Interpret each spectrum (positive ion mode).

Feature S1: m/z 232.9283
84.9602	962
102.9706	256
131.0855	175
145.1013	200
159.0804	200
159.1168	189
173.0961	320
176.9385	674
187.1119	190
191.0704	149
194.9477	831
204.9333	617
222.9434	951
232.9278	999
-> Mass differences fit CO to 204.9333. No formula scored well. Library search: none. Eluted at 0.3 min.

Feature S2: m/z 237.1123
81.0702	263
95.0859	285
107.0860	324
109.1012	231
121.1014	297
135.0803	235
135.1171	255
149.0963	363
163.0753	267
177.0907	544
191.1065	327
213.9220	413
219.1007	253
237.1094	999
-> Mass differences fit CH2O2 to 191.1065, C2H4O2 to 177.0907. Low-mass fragments fit 149.0963 C10H13O+, 135.1171 C10H15+, 121.1014 C9H13+, 109.1012 C8H13+, 107.0860 C8H11+, 95.0859 C7H11+, 81.0702 C6H9+. No formula scored well. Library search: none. Eluted at 0.4 min.

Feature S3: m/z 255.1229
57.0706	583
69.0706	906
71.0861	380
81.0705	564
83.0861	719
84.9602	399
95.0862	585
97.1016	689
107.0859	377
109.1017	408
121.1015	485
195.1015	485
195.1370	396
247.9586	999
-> Mass differences fit C2H4O2 to 195.1015. Low-mass fragments fit 121.1015 C9H13+, 109.1017 C8H13+, 107.0859 C8H11+, 97.1016 C7H13+, 95.0862 C7H11+, 83.0861 C6H11+, 81.0705 C6H9+, 71.0861 C5H11+. No formula scored well. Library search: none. Eluted at 0.5 min.

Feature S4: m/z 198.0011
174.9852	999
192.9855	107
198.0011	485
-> Likely calcium adduct ion: CaC5H8N3OS+. Eluted at 0.6 min.

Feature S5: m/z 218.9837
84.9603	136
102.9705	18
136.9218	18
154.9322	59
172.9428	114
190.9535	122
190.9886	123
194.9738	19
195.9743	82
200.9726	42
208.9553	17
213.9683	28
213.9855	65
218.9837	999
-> Reads as inorganic or metal-containing ion. Eluted at 0.6 min.

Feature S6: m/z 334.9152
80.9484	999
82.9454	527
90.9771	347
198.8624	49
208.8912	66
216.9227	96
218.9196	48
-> Reads as inorganic or metal-containing ion. Eluted at 0.6 min.

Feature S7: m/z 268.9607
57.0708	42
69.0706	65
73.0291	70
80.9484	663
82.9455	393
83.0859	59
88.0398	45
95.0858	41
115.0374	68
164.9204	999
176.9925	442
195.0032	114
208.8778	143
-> Reads as inorganic or metal-containing ion. Eluted at 0.6 min.

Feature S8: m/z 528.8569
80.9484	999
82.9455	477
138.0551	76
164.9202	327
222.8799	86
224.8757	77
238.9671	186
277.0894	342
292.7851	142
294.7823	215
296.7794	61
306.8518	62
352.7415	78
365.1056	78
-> Reads as inorganic or metal-containing ion. Eluted at 0.6 min.

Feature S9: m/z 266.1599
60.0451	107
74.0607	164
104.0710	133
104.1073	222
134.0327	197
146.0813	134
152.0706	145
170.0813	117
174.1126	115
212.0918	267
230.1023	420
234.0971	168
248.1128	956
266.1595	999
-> Mass differences fit C6H10O5 to 104.1073. C11H24NO6+; most likely C11H24NO6 as [M]+. No structure assigned. Eluted at 0.7 min.

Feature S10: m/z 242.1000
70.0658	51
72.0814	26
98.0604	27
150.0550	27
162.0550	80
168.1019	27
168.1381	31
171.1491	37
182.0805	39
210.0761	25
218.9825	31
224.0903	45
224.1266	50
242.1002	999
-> Mass differences fit H2O to 224.0903, C2H4O2 to 182.0805. Tentative composition C9H17NNaO5+. Eluted at 1.3 min.

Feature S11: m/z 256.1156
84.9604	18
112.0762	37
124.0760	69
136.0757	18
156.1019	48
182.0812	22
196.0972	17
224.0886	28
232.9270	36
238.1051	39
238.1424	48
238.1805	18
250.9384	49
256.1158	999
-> Mass differences fit H2O to 238.1051. Tentative composition C10H19NNaO5+. Eluted at 1.4 min.
Ranked candidates for C10H19NO5 [M+Na]+: 8% Hopantenic acid, CC(C)(CO)C(O)C(=O)NCCCC(=O)O; 3% COC1C(CO)OC(C)C(NC(C)=O)C1O; 89% not listed

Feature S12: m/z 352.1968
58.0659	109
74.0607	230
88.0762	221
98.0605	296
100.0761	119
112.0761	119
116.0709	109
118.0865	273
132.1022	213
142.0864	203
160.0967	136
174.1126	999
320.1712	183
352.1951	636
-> Mass differences fit CH4O to 320.1712. Low-mass fragments fit 174.1126 C8H16NO3+, 142.0864 C7H12NO2+, 132.1022 C6H14NO2+, 118.0865 C5H12NO2+, 100.0761 C5H10NO+, 98.0605 C5H8NO+, 88.0762 C4H10NO+, 74.0607 C3H8NO+. Formula candidates: C15H30NO8+ 0.80. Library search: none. Eluted at 1.4 min.

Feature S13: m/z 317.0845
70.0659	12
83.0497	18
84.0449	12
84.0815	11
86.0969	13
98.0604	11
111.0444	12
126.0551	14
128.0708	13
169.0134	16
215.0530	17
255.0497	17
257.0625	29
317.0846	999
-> Low-mass fragments fit 128.0708 C6H10NO2+, 126.0551 C6H8NO2+, 111.0444 C6H7O2+, 98.0604 C5H8NO+, 86.0969 C5H12N+, 84.0815 C5H10N+, 84.0449 C4H6NO+, 83.0497 C5H7O+. No formula scored well. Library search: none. Eluted at 1.4 min.

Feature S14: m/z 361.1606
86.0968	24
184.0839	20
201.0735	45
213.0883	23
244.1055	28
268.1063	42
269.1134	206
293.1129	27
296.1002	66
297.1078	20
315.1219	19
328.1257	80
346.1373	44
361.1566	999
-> Low-mass fragments fit 86.0968 C5H12N+. No formula scored well. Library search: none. Eluted at 1.7 min.

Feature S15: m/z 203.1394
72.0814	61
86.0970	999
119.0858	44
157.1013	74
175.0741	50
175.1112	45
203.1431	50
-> Low-mass fragments fit 86.0970 C5H12N+, 72.0814 C4H10N+. Formula candidates: C9H19N2O3+ 0.35. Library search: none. Eluted at 2.2 min.

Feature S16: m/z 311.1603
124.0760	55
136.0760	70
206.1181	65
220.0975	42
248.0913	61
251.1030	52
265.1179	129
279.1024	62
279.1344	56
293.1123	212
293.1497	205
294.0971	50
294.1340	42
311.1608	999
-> Mass differences fit NH3 to 294.1340, H2O to 293.1497, CH4O to 279.1344, C3H9NO2 to 220.0975. Tentative composition C15H23N2O5+. This spectrum alone may not be enough to confirm it. Eluted at 2.5 min.

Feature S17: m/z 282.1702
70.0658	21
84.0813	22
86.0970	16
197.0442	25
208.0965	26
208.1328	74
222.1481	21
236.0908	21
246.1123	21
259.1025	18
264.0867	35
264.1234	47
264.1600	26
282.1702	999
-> Mass differences fit H2O to 264.1600. C15H24NO4+; most likely C15H23NO4 as [M+H]+. No structure assigned. Eluted at 2.8 min.

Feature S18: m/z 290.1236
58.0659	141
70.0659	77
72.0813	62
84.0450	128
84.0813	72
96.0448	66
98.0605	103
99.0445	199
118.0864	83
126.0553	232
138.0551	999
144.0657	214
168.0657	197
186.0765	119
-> Mass differences fit C6H10O4 to 144.0657. C12H20NO7+; most likely C12H19NO7 as [M+H]+. No structure assigned. Eluted at 2.8 min.
Ranked candidates for C12H19NO7 [M+H]+: 11% CC(=O)N(C(=O)C1CC1)C1C(O)OC(CO)C(O)C1O (in silico); 3% C=C(C)C(=O)N(C(C)=O)C1C(O)OC(CO)C(O)C1O (in silico); 86% not listed

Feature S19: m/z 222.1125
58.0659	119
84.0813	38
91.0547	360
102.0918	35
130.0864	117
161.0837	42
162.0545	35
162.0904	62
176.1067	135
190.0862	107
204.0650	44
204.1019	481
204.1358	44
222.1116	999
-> Mass differences fit H2O to 204.1019, CH4O to 190.0862, CH2O2 to 176.1067. C12H16NO3+; most likely C12H15NO3 as [M+H]+. No structure assigned. Eluted at 3.0 min.

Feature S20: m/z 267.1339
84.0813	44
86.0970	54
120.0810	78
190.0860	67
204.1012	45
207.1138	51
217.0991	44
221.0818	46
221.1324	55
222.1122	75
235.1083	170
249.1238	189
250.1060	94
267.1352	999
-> Mass differences fit H2O to 249.1238, CH4O to 235.1083, CH3NO to 222.1122, C2H4O2 to 207.1138. C13H19N2O4+; most likely C13H18N2O4 as [M+H]+. No structure assigned. Eluted at 3.1 min.

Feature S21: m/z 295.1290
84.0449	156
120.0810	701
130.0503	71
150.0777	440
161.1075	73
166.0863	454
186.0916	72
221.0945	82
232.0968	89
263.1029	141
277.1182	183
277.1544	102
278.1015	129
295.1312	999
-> Mass differences fit H2O to 277.1182, CH4O to 263.1029, C5H7NO3 to 166.0863. Likely Glutamylphenylalanine, NC(CCC(=O)NC(Cc1ccccc1)C(=O)O)C(=O)O (C14H18N2O5, [M+H]+). Likely class: Carboxylic acids and derivatives. Eluted at 3.1 min.
Ranked candidates for C14H18N2O5 [M+H]+: 75% Glutamylphenylalanine, NC(CCC(=O)NC(Cc1ccccc1)C(=O)O)C(=O)O; 25% not listed

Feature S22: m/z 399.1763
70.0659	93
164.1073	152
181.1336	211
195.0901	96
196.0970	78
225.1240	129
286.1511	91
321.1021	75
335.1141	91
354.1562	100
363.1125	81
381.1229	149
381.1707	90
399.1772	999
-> Mass differences fit CH3NO to 354.1562, C8H13NO5 to 196.0970. Tentative composition C18H27N2O8+. Another ion of the same compound would help confirm this. Eluted at 3.2 min.

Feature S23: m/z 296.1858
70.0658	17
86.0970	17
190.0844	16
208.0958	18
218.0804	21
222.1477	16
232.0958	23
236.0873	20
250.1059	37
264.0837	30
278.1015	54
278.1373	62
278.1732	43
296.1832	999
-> Low-mass fragments fit 86.0970 C5H12N+, 70.0658 C4H8N+. No formula scored well. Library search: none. Eluted at 3.2 min.

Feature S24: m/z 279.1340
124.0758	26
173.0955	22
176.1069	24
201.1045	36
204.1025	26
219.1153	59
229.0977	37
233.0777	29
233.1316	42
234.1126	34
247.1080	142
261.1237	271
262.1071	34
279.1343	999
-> Mass differences fit NH3 to 262.1071, H2O to 261.1237, CH4O to 247.1080, CH3NO to 234.1126. Tentative composition C14H19N2O4+. Eluted at 3.3 min.

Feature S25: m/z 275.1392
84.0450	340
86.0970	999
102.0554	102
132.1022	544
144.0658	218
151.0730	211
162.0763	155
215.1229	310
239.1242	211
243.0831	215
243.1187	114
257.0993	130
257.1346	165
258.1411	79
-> Low-mass fragments fit 144.0658 C6H10NO3+, 102.0554 C4H8NO2+, 86.0970 C5H12N+, 84.0450 C4H6NO+. Formula candidates: C15H19N2O3+ 0.46. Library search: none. Eluted at 3.3 min.

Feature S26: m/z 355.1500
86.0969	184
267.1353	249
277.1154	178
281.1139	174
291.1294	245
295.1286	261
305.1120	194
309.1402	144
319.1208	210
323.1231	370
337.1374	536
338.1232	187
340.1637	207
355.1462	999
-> Mass differences fit C2H4O2 to 295.1286. Composition C16H23N2O7+; not identified further. Another ion of the same compound would help confirm this. Eluted at 3.6 min.

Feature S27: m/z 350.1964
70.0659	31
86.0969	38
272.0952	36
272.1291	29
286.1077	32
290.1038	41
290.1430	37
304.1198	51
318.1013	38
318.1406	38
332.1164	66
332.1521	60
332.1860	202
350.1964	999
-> Mass differences fit H2O to 332.1860. Low-mass fragments fit 86.0969 C5H12N+. No formula scored well. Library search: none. Eluted at 3.8 min.

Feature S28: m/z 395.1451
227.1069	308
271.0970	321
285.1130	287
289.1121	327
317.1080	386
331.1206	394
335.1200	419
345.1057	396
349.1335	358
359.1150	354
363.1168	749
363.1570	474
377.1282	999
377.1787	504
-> No formula scored well. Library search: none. Eluted at 3.8 min.

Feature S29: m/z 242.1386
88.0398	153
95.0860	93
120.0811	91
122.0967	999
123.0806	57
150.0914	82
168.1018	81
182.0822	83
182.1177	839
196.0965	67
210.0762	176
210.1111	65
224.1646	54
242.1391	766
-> Mass differences fit C2H4O2 to 182.1177. Tentatively C=C(C)C1CNC(C(=O)OC)C1CC(=O)OC (C12H19NO4, [M+H]+). Likely class: Carboxylic acids and derivatives. Eluted at 3.9 min.
Ranked candidates for C12H19NO4 [M+H]+: 60% C=C(C)C1CNC(C(=O)OC)C1CC(=O)OC; 40% not listed

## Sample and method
Source given for the study: dissolved organic matter
MS platform: Q Exactive Plus
Preparation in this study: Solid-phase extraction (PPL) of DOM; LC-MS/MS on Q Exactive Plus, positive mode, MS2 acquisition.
Material: dissolved organic matter, PPL extract
Dataset: NIOZ data for DOM interlaboratory study
